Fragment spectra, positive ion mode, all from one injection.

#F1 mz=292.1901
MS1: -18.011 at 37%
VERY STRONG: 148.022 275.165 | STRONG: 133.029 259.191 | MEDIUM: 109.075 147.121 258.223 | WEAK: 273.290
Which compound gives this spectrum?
Tentative composition C17H26NO3+. Observed at 77.3 min. Energy setting: 35.

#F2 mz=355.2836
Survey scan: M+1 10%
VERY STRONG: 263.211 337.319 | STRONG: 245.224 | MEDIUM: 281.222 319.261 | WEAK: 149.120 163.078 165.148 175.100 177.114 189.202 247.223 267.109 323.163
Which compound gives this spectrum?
Tentative composition C21H39O4+. This scan alone may not settle the call. Much of the strong signal is not assigned to this ion. Observed at 75.9 min. Energy setting: 35.

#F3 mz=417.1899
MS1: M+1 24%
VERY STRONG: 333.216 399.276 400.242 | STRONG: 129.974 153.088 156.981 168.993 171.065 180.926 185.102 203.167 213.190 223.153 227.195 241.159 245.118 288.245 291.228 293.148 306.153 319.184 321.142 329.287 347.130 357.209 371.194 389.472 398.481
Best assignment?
Neutral losses: C6H8O6 to 241.159. Observed at 75.8 min. Energy setting: 35.

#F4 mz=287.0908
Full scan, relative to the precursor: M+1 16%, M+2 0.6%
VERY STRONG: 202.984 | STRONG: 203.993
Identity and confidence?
Tentative composition C16H15O5+. This scan alone may not settle the call. Much of the strong signal is not assigned to this ion. Observed at 75.6 min. Energy setting: 35.

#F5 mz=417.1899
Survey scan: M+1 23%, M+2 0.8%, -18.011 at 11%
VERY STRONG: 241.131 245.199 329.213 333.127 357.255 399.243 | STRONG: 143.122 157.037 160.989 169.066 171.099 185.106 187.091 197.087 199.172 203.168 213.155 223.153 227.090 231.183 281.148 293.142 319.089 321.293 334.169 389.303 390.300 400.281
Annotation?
Not annotated. Observed at 76.6 min. Energy setting: 35.

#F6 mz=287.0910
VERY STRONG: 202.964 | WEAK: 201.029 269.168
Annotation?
Tentative composition C16H15O5+. This scan alone may not settle the call. Much of the strong signal is not assigned to this ion. Observed at 76.7 min. Energy setting: 35.

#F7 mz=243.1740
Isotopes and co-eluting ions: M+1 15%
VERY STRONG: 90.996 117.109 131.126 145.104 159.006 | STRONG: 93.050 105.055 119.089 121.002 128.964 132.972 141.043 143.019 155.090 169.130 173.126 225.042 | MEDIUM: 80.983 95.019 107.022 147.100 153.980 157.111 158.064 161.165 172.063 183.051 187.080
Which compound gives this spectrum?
Unassigned. Observed at 74.1 min. Energy setting: 35.

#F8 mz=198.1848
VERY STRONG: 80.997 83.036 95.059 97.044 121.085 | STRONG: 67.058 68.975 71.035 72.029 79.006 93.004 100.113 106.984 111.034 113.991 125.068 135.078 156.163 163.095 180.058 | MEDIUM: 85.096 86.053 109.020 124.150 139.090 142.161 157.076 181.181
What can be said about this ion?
Tentative composition C12H24NO+. Much of the strong signal is not assigned to this ion. Observed at 77.3 min. Energy setting: 35.

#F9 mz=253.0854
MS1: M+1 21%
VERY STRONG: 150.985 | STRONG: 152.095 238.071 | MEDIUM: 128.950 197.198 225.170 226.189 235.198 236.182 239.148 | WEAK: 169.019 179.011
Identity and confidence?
Tentative composition C16H13O3+. This scan alone may not settle the call. Observed at 74.5 min. Energy setting: 35.

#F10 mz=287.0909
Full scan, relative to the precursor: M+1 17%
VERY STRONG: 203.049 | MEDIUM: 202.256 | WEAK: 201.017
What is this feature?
Formula candidates: C16H15O5+ (score 0.73, explains 58%). If right, neutral C16H14O5, [M+H]+. Observed at 76.1 min. Energy setting: 35.

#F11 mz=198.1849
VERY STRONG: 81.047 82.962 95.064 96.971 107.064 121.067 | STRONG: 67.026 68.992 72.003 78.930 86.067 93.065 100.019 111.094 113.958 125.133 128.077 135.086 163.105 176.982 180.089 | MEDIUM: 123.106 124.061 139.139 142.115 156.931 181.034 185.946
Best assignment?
Tentative composition C12H24NO+. Much of the strong signal is not assigned to this ion. Observed at 72.1 min. Energy setting: 35.

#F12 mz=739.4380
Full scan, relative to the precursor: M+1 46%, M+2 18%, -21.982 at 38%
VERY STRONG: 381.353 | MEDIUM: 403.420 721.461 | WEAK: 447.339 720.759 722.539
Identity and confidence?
Formula candidates: C41H64NaO10+ (score 0.28, explains 48%). Observed at 74.7 min. Energy setting: 35.

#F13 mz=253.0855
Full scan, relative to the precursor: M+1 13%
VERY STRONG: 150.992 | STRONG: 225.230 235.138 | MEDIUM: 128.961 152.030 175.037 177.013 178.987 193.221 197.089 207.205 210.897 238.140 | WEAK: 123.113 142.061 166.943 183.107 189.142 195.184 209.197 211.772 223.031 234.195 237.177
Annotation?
Tentative composition C16H13O3+. This scan alone may not settle the call. Much of the strong signal is not assigned to this ion. Observed at 77.7 min. Energy setting: 35.

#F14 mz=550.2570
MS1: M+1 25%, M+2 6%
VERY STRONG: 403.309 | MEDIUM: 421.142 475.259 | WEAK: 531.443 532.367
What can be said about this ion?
Formula candidates: C28H41NO8P+ (score 0.12, explains 82%). Observed at 72.5 min. Energy setting: 35.

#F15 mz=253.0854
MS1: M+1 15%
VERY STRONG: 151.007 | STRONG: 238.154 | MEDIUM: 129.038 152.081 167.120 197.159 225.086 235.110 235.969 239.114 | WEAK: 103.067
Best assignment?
Tentative composition C16H13O3+. This scan alone may not settle the call. Much of the strong signal is not assigned to this ion. Observed at 74.4 min. Energy setting: 35.

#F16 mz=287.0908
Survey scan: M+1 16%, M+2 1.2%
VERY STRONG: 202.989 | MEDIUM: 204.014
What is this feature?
Tentative composition C16H15O5+. This scan alone may not settle the call. Much of the strong signal is not assigned to this ion. Observed at 75.6 min. Energy setting: 35.

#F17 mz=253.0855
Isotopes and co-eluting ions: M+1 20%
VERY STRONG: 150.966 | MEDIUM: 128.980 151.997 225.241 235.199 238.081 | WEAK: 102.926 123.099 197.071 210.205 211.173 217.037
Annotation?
Tentative composition C16H13O3+. This scan alone may not settle the call. Much of the strong signal is not assigned to this ion. Observed at 74.4 min. Energy setting: 35.

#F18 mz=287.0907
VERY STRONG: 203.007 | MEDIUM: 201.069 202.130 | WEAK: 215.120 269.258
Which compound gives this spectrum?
Tentative composition C16H15O5+. This scan alone may not settle the call. Much of the strong signal is not assigned to this ion. Observed at 77.6 min. Energy setting: 35.

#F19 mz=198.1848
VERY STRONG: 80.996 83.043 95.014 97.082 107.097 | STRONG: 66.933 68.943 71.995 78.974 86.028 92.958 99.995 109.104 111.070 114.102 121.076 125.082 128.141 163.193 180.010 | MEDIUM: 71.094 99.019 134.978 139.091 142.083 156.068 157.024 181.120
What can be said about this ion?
Tentative composition C12H24NO+. This scan alone may not settle the call. Much of the strong signal is not assigned to this ion. Observed at 73.8 min. Energy setting: 35.

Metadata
Listed for the study as a whole: Petroselinum crispum, blank sample
Acquired on: LTQ-FT (Thermo Fisher Scientific)
Sample metadata: tissue: root; cultivar: Paramount; organism: Petroselinum crispum; treatment: cultivation shelf grown
Study: LC-MS analysis of parsley
Accession: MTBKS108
